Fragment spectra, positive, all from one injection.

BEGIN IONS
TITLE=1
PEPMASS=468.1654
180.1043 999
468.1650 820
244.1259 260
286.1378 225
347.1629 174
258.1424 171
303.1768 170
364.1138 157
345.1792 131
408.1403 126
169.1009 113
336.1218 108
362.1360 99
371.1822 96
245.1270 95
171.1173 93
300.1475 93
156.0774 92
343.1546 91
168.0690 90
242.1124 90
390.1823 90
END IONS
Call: Mass differences fit C5H8O4 to 336.1218. Low-mass fragments fit 171.1173 C13H15+, 169.1009 C13H13+. RT = 319 s

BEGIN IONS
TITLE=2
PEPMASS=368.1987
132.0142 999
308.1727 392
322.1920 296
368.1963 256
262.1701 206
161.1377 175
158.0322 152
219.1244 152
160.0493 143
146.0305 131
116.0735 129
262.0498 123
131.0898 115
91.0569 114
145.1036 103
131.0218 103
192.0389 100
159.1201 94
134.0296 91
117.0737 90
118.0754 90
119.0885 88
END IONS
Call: Mass differences fit CH2O2 to 322.1920. RT = 401 s

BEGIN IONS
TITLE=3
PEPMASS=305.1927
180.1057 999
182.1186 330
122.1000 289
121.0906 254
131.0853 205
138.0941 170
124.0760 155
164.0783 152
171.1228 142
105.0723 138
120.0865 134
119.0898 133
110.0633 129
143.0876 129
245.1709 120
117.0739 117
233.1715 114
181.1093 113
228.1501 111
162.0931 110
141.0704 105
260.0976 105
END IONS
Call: Mass differences fit C2H4O2 to 245.1709. Low-mass fragments fit 141.0704 C11H9+, 131.0853 C10H11+. RT = 339 s

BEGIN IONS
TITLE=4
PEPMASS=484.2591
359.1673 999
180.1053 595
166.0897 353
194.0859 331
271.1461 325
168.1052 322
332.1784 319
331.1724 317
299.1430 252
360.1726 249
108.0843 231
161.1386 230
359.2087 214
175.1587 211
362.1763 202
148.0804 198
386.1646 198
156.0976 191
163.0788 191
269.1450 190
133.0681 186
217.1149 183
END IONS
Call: Low-mass fragments fit 161.1386 C6H17N4O+. RT = 357 s

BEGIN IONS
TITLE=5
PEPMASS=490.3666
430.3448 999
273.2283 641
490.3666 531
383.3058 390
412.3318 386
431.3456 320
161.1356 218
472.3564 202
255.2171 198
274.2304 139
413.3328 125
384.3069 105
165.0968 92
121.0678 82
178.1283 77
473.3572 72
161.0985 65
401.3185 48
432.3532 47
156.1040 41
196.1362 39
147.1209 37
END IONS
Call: Mass differences fit H2O to 472.3564, C2H4O2 to 430.3448. RT = 369 s

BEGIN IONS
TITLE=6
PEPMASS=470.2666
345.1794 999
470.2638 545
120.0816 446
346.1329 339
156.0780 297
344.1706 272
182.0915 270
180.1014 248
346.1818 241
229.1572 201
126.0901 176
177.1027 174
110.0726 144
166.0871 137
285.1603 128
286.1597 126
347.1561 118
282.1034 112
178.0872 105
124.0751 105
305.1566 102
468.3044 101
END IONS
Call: Low-mass fragments fit 120.0816 C8H10N+. RT = 303 s

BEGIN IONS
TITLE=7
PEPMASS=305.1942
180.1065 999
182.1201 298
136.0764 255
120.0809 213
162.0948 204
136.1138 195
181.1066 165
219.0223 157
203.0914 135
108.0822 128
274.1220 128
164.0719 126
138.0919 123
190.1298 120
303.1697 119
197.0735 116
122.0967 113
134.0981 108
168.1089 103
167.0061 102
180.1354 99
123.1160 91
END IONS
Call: Low-mass fragments fit 138.0919 C8H12NO+, 136.0764 C8H10NO+, 122.0967 C8H12N+, 120.0809 C8H10N+. RT = 371 s

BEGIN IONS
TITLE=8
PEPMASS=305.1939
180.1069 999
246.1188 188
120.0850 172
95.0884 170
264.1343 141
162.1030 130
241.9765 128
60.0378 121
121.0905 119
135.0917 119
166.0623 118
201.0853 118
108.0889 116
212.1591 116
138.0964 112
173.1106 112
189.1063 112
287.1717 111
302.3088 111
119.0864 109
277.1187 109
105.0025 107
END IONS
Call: Mass differences fit C3H9N to 246.1188. Low-mass fragments fit 119.0864 C9H11+. RT = 405 s

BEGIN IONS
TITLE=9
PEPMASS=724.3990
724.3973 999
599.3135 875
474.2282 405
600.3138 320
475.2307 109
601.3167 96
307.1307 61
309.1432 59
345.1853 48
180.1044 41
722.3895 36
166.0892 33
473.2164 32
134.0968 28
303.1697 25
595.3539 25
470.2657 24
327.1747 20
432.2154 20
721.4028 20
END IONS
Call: Formula candidates: C34H63NO13P+ (97% of fragment height). RT = 313 s

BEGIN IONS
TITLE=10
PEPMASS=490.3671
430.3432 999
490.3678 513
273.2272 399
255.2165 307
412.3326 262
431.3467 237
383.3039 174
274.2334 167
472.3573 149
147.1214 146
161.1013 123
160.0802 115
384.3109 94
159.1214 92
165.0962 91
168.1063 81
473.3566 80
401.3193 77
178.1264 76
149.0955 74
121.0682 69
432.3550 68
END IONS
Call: Mass differences fit H2O to 472.3573, C2H4O2 to 430.3432. RT = 403 s

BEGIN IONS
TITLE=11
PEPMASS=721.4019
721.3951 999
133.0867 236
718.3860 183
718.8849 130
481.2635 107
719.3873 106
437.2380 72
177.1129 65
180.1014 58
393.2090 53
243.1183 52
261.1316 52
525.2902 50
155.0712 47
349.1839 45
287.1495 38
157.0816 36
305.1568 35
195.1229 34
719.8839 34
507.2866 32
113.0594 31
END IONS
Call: Tentative composition C43H53N4O6+. A better scan would help confirm this. Estimated probability 0.68. RT = 302 s

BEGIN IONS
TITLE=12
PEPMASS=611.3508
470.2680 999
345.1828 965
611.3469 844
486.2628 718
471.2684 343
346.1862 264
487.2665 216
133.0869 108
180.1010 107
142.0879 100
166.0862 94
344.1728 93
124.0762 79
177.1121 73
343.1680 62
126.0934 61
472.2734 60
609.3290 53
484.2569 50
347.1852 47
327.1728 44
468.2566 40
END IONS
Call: Formula candidates: C31H51N2O10+ (90% of fragment height). Low-mass fragments fit 124.0762 C7H10NO+. RT = 291 s

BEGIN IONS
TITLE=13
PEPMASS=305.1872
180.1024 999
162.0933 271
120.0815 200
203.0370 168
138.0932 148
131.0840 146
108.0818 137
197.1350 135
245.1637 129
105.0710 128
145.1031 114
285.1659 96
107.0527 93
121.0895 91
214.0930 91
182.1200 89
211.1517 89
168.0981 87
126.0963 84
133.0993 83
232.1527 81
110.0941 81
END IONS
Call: C17H25N2O3+; most likely C17H24N2O3 as [M+H]+. No structure assigned. A better scan would help confirm this. Estimated probability 0.71. RT = 309 s

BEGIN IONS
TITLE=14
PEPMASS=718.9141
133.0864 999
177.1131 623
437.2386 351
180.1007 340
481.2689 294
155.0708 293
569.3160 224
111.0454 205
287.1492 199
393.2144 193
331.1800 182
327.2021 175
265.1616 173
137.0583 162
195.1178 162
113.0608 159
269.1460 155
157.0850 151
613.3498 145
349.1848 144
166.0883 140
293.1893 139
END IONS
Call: Low-mass fragments fit 113.0608 C6H9O2+. RT = 305 s

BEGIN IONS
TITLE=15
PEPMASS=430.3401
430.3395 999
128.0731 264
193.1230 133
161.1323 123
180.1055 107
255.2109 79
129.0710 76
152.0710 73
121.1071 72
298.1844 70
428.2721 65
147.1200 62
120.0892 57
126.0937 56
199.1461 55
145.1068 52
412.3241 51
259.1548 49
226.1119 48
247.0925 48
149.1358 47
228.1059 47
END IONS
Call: Low-mass fragments fit 161.1323 C12H17+, 152.0710 C8H10NO2+, 145.1068 C5H13N4O+. RT = 326 s

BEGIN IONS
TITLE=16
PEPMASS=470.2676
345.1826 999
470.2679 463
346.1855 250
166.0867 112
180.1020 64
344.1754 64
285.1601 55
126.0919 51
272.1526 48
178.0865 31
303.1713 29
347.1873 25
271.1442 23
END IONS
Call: Formula candidates: C23H40N3O5S+ (94% of fragment height). Low-mass fragments fit 126.0919 C7H12NO+. RT = 305 s

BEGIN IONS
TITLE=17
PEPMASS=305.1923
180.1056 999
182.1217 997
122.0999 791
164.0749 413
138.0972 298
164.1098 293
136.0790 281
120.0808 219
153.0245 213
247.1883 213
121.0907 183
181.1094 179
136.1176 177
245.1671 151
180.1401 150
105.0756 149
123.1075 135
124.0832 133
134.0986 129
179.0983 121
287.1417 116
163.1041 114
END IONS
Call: Low-mass fragments fit 120.0808 C8H10N+. RT = 358 s

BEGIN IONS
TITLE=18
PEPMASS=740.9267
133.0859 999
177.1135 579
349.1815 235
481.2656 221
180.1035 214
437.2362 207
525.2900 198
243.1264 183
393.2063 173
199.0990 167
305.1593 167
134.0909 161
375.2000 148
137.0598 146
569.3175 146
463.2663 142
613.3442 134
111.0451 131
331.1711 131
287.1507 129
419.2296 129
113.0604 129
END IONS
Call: Low-mass fragments fit 113.0604 C6H9O2+, 111.0451 C6H7O2+. RT = 307 s

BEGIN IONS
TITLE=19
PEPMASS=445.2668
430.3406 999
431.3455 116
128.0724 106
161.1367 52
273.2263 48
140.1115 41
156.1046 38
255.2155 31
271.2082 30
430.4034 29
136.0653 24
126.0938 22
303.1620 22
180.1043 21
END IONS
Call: Tentative composition C21H43NaO6P+. The call may need more than this one scan. Much of the strong signal is not assigned to this ion. RT = 327 s

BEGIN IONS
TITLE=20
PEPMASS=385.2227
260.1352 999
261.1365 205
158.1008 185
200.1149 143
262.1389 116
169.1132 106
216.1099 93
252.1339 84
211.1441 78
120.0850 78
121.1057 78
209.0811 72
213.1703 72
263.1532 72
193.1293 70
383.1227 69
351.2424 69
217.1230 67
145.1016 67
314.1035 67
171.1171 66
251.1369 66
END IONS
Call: Low-mass fragments fit 171.1171 C13H15+, 145.1016 C11H13+. RT = 349 s

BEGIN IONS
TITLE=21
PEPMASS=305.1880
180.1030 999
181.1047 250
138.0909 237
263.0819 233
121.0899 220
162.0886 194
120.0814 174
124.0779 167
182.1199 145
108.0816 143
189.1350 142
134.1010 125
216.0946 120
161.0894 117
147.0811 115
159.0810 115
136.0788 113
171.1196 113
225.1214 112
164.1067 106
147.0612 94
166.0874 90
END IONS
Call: Tentative composition C17H25N2O3+. A better scan would help confirm this. Estimated probability 0.71. RT = 313 s

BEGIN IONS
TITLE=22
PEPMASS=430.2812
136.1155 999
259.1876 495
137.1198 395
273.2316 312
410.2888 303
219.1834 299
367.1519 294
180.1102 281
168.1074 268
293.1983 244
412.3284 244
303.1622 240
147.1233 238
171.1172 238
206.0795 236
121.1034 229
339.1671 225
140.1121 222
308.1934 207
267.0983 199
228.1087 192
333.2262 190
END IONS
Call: Low-mass fragments fit 171.1172 C13H15+, 147.1233 C5H15N4O+. RT = 395 s

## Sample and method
Organisms in the study include: Homo sapiens, Rattus norvegicus
Mass spectrometer: maXis
Preparation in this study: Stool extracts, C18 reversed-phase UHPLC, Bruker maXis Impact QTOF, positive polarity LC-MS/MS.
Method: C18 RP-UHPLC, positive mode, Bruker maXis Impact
Material: stool
Title: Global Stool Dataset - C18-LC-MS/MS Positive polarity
